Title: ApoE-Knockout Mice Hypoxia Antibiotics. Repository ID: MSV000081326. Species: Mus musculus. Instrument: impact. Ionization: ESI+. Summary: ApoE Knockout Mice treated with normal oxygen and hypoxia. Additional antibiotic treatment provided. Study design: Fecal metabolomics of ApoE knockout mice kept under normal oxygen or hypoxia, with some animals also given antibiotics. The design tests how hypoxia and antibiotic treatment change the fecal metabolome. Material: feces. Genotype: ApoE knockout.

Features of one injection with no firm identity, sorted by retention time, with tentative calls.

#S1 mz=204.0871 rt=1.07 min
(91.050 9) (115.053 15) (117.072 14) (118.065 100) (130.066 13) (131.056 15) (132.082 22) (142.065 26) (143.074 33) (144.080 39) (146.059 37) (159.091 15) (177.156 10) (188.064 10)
Low-mass fragments fit 159.091 C10H11N2+, 144.080 C10H10N+. Formula: undetermined. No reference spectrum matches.

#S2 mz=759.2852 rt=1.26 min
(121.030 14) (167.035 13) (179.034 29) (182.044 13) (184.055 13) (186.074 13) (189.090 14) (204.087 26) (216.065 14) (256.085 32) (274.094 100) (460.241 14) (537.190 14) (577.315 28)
Formula: undetermined. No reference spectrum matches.

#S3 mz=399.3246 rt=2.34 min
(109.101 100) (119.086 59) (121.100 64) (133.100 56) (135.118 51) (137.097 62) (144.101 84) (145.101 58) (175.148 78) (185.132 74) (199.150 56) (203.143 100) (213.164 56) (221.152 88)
Low-mass fragments fit 145.101 C11H13+, 137.097 C9H13O+, 133.100 C10H13+, 121.100 C9H13+, 119.086 C9H11+, 109.101 C8H13+. Formula: undetermined. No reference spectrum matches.

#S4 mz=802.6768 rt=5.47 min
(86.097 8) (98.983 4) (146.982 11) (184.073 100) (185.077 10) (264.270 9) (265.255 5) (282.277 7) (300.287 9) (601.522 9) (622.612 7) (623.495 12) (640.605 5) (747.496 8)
Tentative composition C45H93N3O6P+.

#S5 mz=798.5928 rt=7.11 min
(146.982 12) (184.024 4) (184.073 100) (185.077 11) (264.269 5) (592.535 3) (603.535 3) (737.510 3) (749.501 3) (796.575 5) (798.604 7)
Tentative composition C45H83NO8P+. The selected precursor is its M+2 isotope peak.
